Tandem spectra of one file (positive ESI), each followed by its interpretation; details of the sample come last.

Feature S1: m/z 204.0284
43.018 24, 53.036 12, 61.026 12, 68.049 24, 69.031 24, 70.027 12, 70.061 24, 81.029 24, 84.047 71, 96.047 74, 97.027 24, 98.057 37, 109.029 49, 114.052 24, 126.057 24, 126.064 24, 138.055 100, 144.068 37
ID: Small ions: 68.049 C4H6N+, 43.018 C2H3O+. No formula scored well. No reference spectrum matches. The spectrum may be mixed. tR 245 s.

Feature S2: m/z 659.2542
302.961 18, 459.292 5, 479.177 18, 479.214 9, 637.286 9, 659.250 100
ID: Candidate ion formulas, none certain: C30H43O16+, score 0.31. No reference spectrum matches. tR 243 s.

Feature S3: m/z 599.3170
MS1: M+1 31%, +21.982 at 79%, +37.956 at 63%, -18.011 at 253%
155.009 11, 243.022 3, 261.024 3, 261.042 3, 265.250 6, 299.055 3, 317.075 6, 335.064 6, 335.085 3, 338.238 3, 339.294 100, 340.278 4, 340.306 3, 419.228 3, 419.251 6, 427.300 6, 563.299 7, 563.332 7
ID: Best ion formula, uncertain: C27H52O12P+. A better scan would help confirm this. tR 243 s.

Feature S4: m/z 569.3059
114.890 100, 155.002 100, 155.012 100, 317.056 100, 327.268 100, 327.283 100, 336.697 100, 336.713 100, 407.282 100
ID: Best ion formula, uncertain: C26H50O11P+. This ion alone may not settle the call. The spectrum may be mixed. tR 245 s.

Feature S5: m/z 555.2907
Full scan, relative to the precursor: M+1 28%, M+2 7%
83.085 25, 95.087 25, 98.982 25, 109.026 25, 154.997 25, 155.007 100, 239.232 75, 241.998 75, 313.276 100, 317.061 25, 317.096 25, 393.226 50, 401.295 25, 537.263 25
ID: Small ions: 95.087 C7H11+, 83.085 C6H11+. No formula scored well. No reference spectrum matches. tR 247 s.

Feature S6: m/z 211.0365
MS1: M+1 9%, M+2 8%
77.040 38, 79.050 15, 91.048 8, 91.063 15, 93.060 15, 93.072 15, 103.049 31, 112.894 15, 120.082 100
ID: Small ions: 103.049 C3H7N2O2+. No formula scored well. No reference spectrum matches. tR 247 s.

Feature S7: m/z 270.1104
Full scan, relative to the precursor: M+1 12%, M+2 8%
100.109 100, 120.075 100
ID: Composition C11H21KNO4+; not identified further. This ion alone may not settle the call. Some main peaks are unassigned, so the spectrum may be mixed. tR 247 s.

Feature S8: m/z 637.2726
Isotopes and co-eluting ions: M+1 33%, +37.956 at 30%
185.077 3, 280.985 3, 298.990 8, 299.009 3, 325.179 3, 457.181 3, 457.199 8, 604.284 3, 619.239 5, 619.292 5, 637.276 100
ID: Best ion formula, uncertain: C27H51KO12P+. This ion alone may not settle the call. tR 243 s.

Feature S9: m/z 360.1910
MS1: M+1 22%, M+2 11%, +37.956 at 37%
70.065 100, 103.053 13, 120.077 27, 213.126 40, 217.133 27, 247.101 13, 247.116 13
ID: [M+H]+ of C19H25N3O4; a weak lead is Phe-Pro-Pro, NC(Cc1ccccc1)C(=O)N1CCCC1C(=O)N1CCCC1C(=O)O or something close to it. Likely class: Polypeptides. Estimated probability 0.56. tR 244 s.
Peak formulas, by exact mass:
- m/z 70.065 C4H8N+
- m/z 103.053 C8H7+
- m/z 120.077 C3H10N3O2+
- m/z 217.133 C13H17N2O+
Candidates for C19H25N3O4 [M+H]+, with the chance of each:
- Phe-Pro-Pro, NC(Cc1ccccc1)C(=O)N1CCCC1C(=O)N1CCCC1C(=O)O, p=0.56
- Pro-Phe-Pro, O=C(NC(Cc1ccccc1)C(=O)N1CCCC1C(=O)O)C1CCCN1, p=0.05
- not listed, p=0.39

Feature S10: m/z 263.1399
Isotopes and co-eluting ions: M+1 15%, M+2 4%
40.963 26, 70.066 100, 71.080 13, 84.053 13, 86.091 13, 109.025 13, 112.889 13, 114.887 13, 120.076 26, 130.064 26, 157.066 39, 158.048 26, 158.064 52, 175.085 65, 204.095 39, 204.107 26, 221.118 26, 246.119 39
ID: Best ion formula, uncertain: C11H21N2O5+. What was isolated is the M+2 isotope of that ion. tR 244 s.

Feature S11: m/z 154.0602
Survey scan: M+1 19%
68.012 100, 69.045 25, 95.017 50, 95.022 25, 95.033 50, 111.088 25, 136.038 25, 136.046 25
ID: Best ion formula, uncertain: C6H8N3O2+. Some main peaks are unassigned, so the spectrum may be mixed. tR 245 s.

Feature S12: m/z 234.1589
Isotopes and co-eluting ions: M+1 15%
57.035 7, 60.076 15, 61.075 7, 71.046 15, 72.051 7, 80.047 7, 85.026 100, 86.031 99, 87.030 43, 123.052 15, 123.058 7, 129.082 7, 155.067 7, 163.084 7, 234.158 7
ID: Small ions: 61.075 C2H9N2+, 57.035 C3H5O+. No formula scored well. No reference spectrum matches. tR 246 s.

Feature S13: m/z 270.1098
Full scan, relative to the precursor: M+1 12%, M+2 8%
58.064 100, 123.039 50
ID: A weak lead: CAR 4:0, C11H21NO4, [M+K]+. This ion alone may not settle the call. Estimated probability 0.66. tR 248 s.
Peak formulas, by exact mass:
- m/z 58.064 C3H8N+

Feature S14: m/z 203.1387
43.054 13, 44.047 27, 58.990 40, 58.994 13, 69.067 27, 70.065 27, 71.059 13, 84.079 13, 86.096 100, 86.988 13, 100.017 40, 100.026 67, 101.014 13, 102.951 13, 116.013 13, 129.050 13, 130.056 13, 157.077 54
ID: Best ion formula, uncertain: C9H19N2O3+. The spectrum may be mixed. tR 244 s.

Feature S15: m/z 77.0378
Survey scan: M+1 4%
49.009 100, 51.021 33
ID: Best ion formula, uncertain: C6H5+. Possibly formed in the source. Some main peaks are unassigned, so the spectrum may be mixed. tR 248 s.

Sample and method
Organism: Homo sapiens
MS platform: ABI Sciex 6600 TripleTOF
Study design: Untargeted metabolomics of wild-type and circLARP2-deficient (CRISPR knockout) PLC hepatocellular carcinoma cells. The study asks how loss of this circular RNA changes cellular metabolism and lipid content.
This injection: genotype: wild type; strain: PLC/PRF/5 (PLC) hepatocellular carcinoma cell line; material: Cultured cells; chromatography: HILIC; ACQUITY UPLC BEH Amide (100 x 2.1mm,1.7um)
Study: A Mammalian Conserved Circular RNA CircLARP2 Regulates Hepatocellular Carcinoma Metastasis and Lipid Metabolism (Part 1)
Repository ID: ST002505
